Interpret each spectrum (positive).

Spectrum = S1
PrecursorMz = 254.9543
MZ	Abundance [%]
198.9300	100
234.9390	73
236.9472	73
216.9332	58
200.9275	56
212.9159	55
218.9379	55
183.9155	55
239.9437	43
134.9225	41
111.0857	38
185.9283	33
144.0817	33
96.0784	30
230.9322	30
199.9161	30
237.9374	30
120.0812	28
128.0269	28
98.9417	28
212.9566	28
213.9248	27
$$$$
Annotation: Likely inorganic or metal-containing ion. Elutes at 151 s.

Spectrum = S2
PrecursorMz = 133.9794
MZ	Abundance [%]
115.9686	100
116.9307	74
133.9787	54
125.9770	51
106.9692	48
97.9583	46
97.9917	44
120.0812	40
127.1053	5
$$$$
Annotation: Likely inorganic or metal-containing ion. Elutes at 165 s.

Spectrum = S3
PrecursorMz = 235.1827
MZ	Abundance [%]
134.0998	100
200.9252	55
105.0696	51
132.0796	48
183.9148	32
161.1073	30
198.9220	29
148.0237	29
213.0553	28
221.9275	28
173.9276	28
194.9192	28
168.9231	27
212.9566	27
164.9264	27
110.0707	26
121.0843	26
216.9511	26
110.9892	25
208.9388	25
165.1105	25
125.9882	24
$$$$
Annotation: Unknown. Elutes at 169 s.

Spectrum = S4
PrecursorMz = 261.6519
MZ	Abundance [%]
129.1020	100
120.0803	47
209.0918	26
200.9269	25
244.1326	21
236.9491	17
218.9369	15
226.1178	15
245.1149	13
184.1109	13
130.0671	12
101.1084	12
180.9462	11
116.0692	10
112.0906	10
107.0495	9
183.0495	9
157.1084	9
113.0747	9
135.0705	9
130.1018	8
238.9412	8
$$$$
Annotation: Unknown. Elutes at 174 s.

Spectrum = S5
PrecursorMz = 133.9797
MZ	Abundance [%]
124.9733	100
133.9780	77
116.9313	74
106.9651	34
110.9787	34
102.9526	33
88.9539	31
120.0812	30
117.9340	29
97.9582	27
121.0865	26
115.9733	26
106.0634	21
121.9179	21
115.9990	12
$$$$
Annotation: Likely inorganic or metal-containing ion. Elutes at 209 s.

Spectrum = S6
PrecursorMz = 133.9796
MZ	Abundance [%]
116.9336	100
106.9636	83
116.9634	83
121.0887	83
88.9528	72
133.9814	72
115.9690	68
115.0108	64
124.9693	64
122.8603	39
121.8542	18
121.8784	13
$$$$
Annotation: Likely inorganic or metal-containing ion. Elutes at 219 s.

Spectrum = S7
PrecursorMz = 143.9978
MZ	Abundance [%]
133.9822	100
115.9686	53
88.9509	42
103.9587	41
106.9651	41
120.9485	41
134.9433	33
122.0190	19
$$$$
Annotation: Likely inorganic or metal-containing ion. Elutes at 268 s.

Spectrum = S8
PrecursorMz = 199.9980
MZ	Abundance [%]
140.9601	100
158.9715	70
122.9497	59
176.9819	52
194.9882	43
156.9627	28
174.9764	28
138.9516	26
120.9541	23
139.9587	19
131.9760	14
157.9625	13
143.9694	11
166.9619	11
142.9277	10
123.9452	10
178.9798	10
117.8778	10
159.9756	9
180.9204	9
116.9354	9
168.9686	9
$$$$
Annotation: Likely inorganic or metal-containing ion. Elutes at 269 s.

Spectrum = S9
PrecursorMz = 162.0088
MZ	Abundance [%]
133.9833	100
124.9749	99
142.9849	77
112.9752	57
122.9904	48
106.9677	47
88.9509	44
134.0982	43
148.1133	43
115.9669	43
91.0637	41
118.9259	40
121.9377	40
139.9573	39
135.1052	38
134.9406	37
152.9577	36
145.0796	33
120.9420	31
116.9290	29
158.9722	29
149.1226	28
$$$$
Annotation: Likely inorganic or metal-containing ion. Elutes at 270 s.

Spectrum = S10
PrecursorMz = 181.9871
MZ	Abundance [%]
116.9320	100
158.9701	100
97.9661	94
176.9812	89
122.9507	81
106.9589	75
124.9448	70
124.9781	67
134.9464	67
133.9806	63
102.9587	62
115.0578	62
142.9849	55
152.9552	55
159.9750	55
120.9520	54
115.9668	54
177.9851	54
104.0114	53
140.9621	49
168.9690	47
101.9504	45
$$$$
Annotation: Likely inorganic or metal-containing ion. Elutes at 272 s.

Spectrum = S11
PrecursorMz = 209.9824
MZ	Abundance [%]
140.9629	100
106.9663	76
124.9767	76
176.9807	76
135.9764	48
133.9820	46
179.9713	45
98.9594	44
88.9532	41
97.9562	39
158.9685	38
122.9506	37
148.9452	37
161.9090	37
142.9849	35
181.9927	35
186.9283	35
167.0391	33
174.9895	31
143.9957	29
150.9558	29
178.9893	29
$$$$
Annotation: Likely inorganic or metal-containing ion. Elutes at 276 s.

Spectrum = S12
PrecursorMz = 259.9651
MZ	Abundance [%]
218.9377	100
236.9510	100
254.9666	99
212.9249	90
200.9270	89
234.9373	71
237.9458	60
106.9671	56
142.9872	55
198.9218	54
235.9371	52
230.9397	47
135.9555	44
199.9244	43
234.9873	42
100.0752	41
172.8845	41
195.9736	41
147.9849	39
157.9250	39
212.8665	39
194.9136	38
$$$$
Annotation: Likely inorganic or metal-containing ion. Elutes at 277 s.

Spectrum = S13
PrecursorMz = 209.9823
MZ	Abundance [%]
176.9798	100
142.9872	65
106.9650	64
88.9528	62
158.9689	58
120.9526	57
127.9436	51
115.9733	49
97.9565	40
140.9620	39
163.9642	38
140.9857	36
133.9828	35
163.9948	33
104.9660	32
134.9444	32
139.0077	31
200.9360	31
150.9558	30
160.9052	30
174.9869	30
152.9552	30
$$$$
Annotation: Likely inorganic or metal-containing ion. Elutes at 280 s.

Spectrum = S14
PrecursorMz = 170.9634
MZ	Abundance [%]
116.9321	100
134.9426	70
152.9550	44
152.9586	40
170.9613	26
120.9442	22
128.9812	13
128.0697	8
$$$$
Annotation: Likely inorganic or metal-containing ion. Elutes at 281 s.

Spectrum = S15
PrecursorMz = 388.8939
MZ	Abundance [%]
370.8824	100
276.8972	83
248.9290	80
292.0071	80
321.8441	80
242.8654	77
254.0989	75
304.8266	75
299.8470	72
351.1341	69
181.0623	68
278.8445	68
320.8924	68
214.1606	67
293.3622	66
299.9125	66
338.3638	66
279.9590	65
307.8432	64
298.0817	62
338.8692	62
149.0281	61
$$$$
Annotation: Likely inorganic or metal-containing ion. Elutes at 281 s.

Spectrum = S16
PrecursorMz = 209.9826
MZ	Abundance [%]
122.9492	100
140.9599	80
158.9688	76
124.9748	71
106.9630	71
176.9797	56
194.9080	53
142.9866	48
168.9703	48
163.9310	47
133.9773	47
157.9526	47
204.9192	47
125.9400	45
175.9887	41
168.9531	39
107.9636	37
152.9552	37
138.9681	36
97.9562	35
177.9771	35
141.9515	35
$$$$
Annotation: Likely inorganic or metal-containing ion. Elutes at 281 s.

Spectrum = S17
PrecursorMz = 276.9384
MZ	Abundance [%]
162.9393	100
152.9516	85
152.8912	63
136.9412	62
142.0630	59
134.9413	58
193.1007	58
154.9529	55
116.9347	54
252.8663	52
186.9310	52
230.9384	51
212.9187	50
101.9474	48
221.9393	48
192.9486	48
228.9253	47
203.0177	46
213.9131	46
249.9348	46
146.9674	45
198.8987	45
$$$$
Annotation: Likely inorganic or metal-containing ion. Elutes at 281 s.

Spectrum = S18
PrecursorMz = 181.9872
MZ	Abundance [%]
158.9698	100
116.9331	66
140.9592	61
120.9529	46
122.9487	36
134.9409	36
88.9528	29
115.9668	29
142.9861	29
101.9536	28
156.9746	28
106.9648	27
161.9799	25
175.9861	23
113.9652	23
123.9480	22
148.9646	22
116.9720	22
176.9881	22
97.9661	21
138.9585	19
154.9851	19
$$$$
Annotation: Likely inorganic or metal-containing ion. Elutes at 285 s.

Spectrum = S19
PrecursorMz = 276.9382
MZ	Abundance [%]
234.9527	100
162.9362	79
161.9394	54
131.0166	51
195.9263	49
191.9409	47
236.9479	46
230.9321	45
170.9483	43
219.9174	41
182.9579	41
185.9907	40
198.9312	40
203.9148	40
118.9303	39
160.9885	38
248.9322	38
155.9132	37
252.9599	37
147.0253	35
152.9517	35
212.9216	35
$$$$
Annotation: Likely inorganic or metal-containing ion. Elutes at 285 s.

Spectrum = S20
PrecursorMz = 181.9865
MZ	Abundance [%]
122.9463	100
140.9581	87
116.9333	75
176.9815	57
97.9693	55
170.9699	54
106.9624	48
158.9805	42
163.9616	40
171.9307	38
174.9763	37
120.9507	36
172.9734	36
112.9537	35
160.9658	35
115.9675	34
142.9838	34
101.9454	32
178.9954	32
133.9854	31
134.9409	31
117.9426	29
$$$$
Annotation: Likely inorganic or metal-containing ion. Elutes at 286 s.

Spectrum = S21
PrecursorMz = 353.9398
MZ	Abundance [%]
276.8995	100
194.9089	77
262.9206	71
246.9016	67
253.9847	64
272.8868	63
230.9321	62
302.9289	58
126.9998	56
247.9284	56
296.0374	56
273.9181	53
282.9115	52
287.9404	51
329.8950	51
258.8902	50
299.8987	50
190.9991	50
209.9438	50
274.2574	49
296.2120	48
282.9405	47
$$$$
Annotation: Likely inorganic or metal-containing ion. Elutes at 290 s.

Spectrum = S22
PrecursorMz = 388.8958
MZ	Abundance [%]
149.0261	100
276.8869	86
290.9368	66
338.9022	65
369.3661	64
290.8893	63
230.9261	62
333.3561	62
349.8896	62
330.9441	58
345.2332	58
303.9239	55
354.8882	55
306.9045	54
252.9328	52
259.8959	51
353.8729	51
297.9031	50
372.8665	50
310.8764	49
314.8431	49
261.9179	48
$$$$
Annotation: Likely inorganic or metal-containing ion. Elutes at 291 s.

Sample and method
Sample origin: Homo sapiens
Mass spectrometer: maXis
Preparation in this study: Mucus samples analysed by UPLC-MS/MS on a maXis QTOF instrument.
Material: sinus mucus
Project: CF sinusitis samples
Tags: cystic fibrosis, sinusitis, sputum
